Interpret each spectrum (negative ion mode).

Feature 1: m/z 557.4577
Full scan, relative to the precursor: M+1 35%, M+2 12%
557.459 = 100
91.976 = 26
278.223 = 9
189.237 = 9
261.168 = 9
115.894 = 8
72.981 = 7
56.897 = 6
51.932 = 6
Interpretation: Composition C36H61O4-; not identified further. This scan alone may not settle the call. Retention 406 s. Collision energy 27.5.

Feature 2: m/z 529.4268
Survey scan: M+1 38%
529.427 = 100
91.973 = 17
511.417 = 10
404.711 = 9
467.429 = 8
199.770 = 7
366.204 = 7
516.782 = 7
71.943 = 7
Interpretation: Ion formula probably C34H57O4-. Retention 407 s. Collision energy 27.5.

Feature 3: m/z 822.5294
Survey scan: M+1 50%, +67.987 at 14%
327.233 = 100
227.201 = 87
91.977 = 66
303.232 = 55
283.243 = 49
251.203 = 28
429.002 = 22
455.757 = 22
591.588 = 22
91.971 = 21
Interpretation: Likely the lipid PC 36:6 (C44H76NO8P, [M+HCOO]-). Retention 415 s. Collision energy 27.5.
Fragment ions: 591.588: C43H75-; 303.232: C20H31O2-; 283.243: C21H31-; 251.203: C16H27O2-; 227.201: C14H27O2-

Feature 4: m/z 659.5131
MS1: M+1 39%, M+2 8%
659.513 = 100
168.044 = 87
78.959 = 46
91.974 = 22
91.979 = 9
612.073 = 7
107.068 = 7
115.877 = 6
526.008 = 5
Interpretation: C36H72N2O6P-; most likely C36H73N2O6P as [M-H]-. No structure assigned. Class: Sphingolipids. Retention 418 s. Collision energy 27.5.
Fragment ions: 659.513: precursor; 168.044: C4H11NO4P-; 78.959: O3P-

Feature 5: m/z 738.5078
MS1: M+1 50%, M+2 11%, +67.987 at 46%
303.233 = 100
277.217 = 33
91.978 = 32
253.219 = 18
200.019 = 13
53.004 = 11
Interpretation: C41H73NO8P-; most likely C41H74NO8P as [M-H]-. No structure assigned. Class: Glycerophospholipids. Retention 419 s. Collision energy 27.5.
Fragment ions: 303.233: C20H31O2-; 277.217: C18H29O2-; 253.219: C16H29O2-; 53.004: C3HO-

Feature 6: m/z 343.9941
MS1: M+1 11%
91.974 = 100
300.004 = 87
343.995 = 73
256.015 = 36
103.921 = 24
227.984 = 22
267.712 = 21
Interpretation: Neutral losses: CO2 to 300.004. Formula candidates: C8H12NO10P2- 0.39. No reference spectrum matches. Retention 423 s. Collision energy 27.5.

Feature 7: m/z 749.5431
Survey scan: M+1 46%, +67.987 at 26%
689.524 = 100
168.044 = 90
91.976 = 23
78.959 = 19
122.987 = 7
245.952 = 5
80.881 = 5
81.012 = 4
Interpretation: Likely the lipid SM 33:1;O3 (C38H77N2O7P, [M+HCOO]-). Retention 428 s. Collision energy 27.5.
Fragment ions: 689.524: C37H74N2O7P- loss of C2H4O2; 168.044: C4H11NO4P-; 122.987: C2H4O4P-; 78.959: O3P-

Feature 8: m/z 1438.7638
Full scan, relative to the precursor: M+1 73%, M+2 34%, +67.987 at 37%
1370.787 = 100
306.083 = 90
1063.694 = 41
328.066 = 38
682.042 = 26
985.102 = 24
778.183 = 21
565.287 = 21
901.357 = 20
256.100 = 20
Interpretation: Tentatively CCCCCCCCCCCCCC=CC(O)C(COC1OC(CO)C(OC2OC(CO)C(OC3OC(CO)C(O)C(O)C3NC(C)=O)C(OC3(C(=O)O)CC(O)C(NC(=O)CO)C(C(O)C(O)CO)O3)C2O)C(O)C1O)NC(=O)CCCCCCCCCCCCCCC or a related isomer (C65H117N3O27, [M-H+HCOONa]-). Class: Sphingolipids. This ion alone may not settle the call. Retention 428 s. Collision energy 27.5.
Fragment ions: 256.100: C15H14NO3-

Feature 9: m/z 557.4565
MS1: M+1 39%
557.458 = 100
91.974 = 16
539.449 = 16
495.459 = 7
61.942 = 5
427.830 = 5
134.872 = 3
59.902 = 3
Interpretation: C36H61O4-; most likely C36H62O4 as [M-H]-. No structure assigned. Retention 431 s. Collision energy 27.5.

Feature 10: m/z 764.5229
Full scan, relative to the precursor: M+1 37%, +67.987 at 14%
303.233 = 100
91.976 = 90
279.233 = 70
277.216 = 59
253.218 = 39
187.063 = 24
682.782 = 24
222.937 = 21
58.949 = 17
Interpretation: C43H75NO8P-; most likely C43H76NO8P as [M-H]-. No structure assigned. Class: Glycerophospholipids. Retention 439 s. Collision energy 27.5.
Fragment ions: 303.233: C20H31O2-; 279.233: C18H31O2-; 277.216: C18H29O2-; 253.218: C16H29O2-
Possible structures for C43H76NO8P [M-H]- (probability): CCC=CCC=CCC=CCCCCCCCC(=O)OCC(COP(=O)(O)OCCN(C)C)OC(=O)CCCCCCCC=CCC=CCCCCC 0.30; not listed 0.70

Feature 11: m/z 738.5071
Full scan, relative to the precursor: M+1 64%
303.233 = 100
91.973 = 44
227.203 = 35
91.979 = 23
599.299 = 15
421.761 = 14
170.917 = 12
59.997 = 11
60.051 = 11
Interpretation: Likely the lipid PE 36:4 (C41H74NO8P, [M-H]-). This scan alone may not settle the call. Retention 441 s. Collision energy 27.5.
Fragment ions: 303.233: C20H31O2-; 227.203: C14H27O2-

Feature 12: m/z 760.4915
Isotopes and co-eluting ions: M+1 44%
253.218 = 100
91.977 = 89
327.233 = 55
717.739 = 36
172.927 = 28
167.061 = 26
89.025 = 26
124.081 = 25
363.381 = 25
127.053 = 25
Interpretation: C43H71NO8P-; most likely C43H72NO8P as [M-H]-. No structure assigned. Much of the strong signal is not assigned to this ion. Retention 442 s. Collision energy 27.5.

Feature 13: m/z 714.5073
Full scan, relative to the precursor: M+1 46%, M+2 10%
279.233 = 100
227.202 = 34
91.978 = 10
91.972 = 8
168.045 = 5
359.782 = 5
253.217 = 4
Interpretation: C39H73NO8P-; most likely C39H74NO8P as [M-H]-. No structure assigned. Class: Glycerophospholipids. Retention 451 s. Collision energy 27.5.
Fragment ions: 279.233: C18H31O2-; 253.217: C16H29O2-; 227.202: C14H27O2-; 168.045: C4H11NO4P-
Possible structures for C39H74NO8P [M-H]- (probability): CCCCCC=CCC=CCCCCCCCC(=O)OC(COC(=O)CCCCCCCCCCCCC)COP(=O)(O)OCCN(C)C 0.26; CCCCCC=CCC=CCCCCCCCC(=O)OCC(COP(=O)(O)OCCN(C)C)OC(=O)CCCCCCCCCCCCC 0.22; not listed 0.52

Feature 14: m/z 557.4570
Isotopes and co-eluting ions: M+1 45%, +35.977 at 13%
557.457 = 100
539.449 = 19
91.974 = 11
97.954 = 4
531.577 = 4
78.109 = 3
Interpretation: Ion formula probably C36H61O4-. Retention 453 s. Collision energy 27.5.

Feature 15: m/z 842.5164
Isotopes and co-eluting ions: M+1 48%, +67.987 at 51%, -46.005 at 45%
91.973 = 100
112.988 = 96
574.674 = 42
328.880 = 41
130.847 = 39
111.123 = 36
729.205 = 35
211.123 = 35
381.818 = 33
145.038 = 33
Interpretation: Ion formula probably C44H77NO12P-. This ion alone may not settle the call. Much of the strong signal is not assigned to this ion. Retention 456 s. Collision energy 27.5.

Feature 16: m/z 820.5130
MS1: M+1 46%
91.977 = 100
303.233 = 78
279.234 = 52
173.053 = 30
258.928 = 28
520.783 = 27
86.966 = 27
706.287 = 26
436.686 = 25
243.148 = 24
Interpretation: Tentatively the lipid PE 40:7;O2 (C45H76NO10P, [M-H]-). Retention 457 s. Collision energy 27.5.
Fragment ions: 303.233: C20H31O2-; 279.234: C18H31O2-

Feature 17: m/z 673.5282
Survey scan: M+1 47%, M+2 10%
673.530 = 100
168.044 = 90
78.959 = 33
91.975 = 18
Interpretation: C37H74N2O6P-; most likely C37H75N2O6P as [M-H]-. No structure assigned. Retention 458 s. Collision energy 27.5.
Fragment ions: 673.530: precursor; 168.044: C4H11NO4P-; 78.959: O3P-

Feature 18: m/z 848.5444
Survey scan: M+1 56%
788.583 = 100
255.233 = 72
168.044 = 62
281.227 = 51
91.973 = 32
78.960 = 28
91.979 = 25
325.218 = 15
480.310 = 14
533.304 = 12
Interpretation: Ion formula probably C47H79NO10P-. Retention 460 s. Collision energy 27.5.
Fragment ions: 533.304: C30H46O6P-; 480.310: C23H47NO7P-; 255.233: C16H31O2-; 168.044: C4H11NO4P-; 78.960: O3P-

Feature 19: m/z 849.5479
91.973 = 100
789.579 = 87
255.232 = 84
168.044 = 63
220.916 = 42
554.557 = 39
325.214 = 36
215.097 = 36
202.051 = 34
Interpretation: Ion formula probably C47H79NO10P-. Class: Glycerophospholipids. The selected precursor is its M+1 isotope peak. Retention 460 s. Collision energy 27.5.

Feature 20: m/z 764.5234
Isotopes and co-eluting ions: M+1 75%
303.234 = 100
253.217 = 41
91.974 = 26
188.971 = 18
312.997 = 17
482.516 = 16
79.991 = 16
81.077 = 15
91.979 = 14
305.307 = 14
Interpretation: C43H75NO8P-; most likely C43H76NO8P as [M-H]-. No structure assigned. Class: Glycerophospholipids. This scan alone may not settle the call. Retention 463 s. Collision energy 27.5.
Fragment ions: 303.234: C20H31O2-; 253.217: C16H29O2-
Possible structures for C43H76NO8P [M-H]- (probability): CCCCCC=CCC=CCC=CCC=CCCCC(=O)OC(COC(=O)CCCCCCCC=CCCCCCC)COP(=O)(O)OCCN(C)C 0.26; CCCCCC=CCC=CCC=CCC=CCCCC(=O)OCC(COP(=O)(O)OCCN(C)C)OC(=O)CCCCCCCC=CCCCCCC 0.15; not listed 0.59

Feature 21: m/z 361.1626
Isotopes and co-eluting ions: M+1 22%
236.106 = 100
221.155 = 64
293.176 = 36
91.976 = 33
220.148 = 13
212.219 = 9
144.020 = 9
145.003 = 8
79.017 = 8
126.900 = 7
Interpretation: C18H26NaO6-; most likely C17H26O4 as [M-H+HCOONa]-. No structure assigned. This ion alone may not settle the call. Retention 463 s. Collision energy 27.5.
Fragment ions: 236.106: C13H16O4-•; 221.155: C14H21O2-; 220.148: C14H20O2-•; 79.017: C3H4NaO-

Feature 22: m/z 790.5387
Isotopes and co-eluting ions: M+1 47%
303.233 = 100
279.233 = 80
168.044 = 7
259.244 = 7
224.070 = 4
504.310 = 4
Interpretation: C45H77NO8P-; most likely C45H78NO8P as [M-H]-. No structure assigned. Class: Glycerophospholipids. Retention 463 s. Collision energy 27.5.
Fragment ions: 504.310: C25H47NO7P-; 303.233: C20H31O2-; 279.233: C18H31O2-; 259.244: C19H31-; 224.070: C7H15NO5P-; 168.044: C4H11NO4P-
Possible structures for C45H78NO8P [M-H]- (probability): PE-NMe2(20:4(5Z,8Z,11Z,14Z)/18:2(9Z,12Z)), CCCCCC=CCC=CCC=CCC=CCCCC(=O)OCC(COP(=O)(O)OCCN(C)C)OC(=O)CCCCCCCC=CCC=CCCCCC 0.30; PE-NMe2(18:2(9Z,12Z)/20:4(5Z,8Z,11Z,14Z)), CCCCCC=CCC=CCC=CCC=CCCCC(=O)OC(COC(=O)CCCCCCCC=CCC=CCCCCC)COP(=O)(O)OCCN(C)C 0.29; not listed 0.41

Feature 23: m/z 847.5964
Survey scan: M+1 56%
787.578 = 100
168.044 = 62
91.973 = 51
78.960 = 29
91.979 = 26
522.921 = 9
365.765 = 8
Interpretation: Likely the lipid SM 42:7;O2 (C47H83N2O6P, [M+HCOO]-). Retention 464 s. Collision energy 27.5.
Fragment ions: 787.578: C46H80N2O6P- loss of C2H4O2; 168.044: C4H11NO4P-; 78.960: O3P-

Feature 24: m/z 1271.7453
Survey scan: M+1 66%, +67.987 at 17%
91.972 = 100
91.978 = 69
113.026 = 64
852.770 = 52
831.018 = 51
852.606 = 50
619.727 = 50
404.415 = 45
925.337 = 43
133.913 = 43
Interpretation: Ion formula probably C61H111N2O25-. This scan alone may not settle the call. Much of the strong signal is not assigned to this ion. Retention 464 s. Collision energy 27.5.

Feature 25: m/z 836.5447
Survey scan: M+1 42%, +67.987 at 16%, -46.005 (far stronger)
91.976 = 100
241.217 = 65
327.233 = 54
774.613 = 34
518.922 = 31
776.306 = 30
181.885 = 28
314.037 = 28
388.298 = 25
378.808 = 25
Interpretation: Ion formula probably C46H79NO10P-. Class: Glycerophospholipids. Retention 464 s. Collision energy 27.5.
Fragment ions: 388.298: C21H43NO3P-; 241.217: C15H29O2-

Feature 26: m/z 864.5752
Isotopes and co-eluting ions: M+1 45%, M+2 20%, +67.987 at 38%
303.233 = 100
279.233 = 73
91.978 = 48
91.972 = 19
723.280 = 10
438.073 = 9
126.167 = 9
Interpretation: Ion formula probably C48H83NO10P-. Retention 467 s. Collision energy 27.5.
Fragment ions: 303.233: C20H31O2-; 279.233: C18H31O2-

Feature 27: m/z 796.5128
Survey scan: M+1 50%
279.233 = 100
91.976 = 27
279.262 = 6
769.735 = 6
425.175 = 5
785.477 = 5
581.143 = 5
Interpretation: Likely the lipid PE 38:5;O2 (C43H76NO10P, [M-H]-). Retention 467 s. Collision energy 27.5.
Fragment ions: 279.233: C18H31O2-

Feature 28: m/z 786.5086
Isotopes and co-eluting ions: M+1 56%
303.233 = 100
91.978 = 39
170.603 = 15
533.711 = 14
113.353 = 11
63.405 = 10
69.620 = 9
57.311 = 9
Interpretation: Likely the lipid PE 40:8 (C45H74NO8P, [M-H]-). Retention 468 s. Collision energy 27.5.
Fragment ions: 303.233: C20H31O2-

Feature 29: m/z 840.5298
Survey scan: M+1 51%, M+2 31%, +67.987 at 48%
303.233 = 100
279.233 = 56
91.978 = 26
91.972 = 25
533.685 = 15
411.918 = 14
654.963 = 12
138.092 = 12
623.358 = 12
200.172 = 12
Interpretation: Ion formula probably C46H80ClNO8P-. Retention 468 s. Collision energy 27.5.
Fragment ions: 303.233: C20H31O2-; 279.233: C18H31O2-

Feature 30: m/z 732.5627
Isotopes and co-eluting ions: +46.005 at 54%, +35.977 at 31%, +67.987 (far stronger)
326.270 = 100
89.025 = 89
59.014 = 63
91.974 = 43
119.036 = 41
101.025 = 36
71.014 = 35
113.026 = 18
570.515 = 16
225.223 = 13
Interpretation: Likely the lipid HexCer 34:0;O4 (C40H79NO10, [M-H]-). Retention 473 s. Collision energy 27.5.
Fragment ions: 570.515: C34H68NO5-; 326.270: C19H36NO3-; 225.223: C15H29O-; 119.036: C4H7O4-; 113.026: C5H5O3-; 101.025: C4H5O3-; 89.025: C3H5O3-; 71.014: C3H3O2-; 59.014: C2H3O2-

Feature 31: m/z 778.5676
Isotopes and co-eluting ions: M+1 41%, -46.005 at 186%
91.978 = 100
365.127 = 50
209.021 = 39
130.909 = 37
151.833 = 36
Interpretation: Ion formula probably C41H80NO12-. This scan alone may not settle the call. Much of the strong signal is not assigned to this ion. Retention 473 s. Collision energy 27.5.

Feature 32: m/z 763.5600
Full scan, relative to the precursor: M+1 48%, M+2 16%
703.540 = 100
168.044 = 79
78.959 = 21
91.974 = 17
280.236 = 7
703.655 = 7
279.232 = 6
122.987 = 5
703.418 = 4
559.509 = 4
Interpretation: C40H80N2O9P-; most likely C39H79N2O7P as [M+HCOO]-. No structure assigned. Retention 475 s. Collision energy 27.5.
Fragment ions: 703.540: C38H76N2O7P- loss of C2H4O2; 279.232: C18H31O2-; 168.044: C4H11NO4P-; 122.987: C2H4O4P-; 78.959: O3P-

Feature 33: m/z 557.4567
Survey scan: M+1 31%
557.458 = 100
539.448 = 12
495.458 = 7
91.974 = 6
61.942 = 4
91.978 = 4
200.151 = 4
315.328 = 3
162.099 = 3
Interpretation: C36H61O4-; most likely C36H62O4 as [M-H]-. No structure assigned. Class: Fatty Acyls. Retention 475 s. Collision energy 27.5.
Fragment ions: 557.458: precursor; 539.448: C36H59O3- loss of H2O; 495.458: C35H59O- loss of CH2O3; 315.328: C20H43O2-
Possible structures for C36H62O4 [M-H]- (probability): CCCCCC1C=CC2C(C=CC(CCCCCCCC(=O)O)C2CCCCCCCC(=O)O)C1CCCCC 0.12; CCCCCC1C=C2C(C=CC(CCCCCCCC(=O)O)C2CCCCCCCC(=O)O)CC1CCCCC 0.05; CCCCCC1C=CC2CC(CCCCCCCC(=O)O)C(CCCCCCCC(=O)O)=CC2C1CCCCC 0.03; not listed 0.80

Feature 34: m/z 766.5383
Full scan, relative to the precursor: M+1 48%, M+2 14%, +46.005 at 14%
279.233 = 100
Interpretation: C43H77NO8P-; most likely C43H78NO8P as [M-H]-. No structure assigned. Class: Glycerophospholipids. Retention 477 s. Collision energy 27.5.
Fragment ions: 279.233: C18H31O2-
Possible structures (probability): CCCCCC=CCC=CCCCCCCCC(=O)OCC(COP(=O)(O)OCCN(C)C)OC(=O)CCCCCCCC=CCC=CCCCCC as [M-H]- 0.20; CCCCCC=CCC=CCCCCCCCC(=O)OCC(OC(=O)CCCCCCCC=CCC=CCCCCC)OP(=O)(O)OCC[N+](C)(C)C as [M-H]- 0.04; not listed 0.76

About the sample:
Organism: Mus musculus
Mass spectrometer: Thermo Q Exactive Orbitrap
Run details: material: blood plasma; treatment: dimethyl fumarate; medium: high-fat diet; chromatography: Reversed phase; Thermo Acclaim C30 (150 x 2.1mm,3um); diet: HFD; sample source: Plasma
Study: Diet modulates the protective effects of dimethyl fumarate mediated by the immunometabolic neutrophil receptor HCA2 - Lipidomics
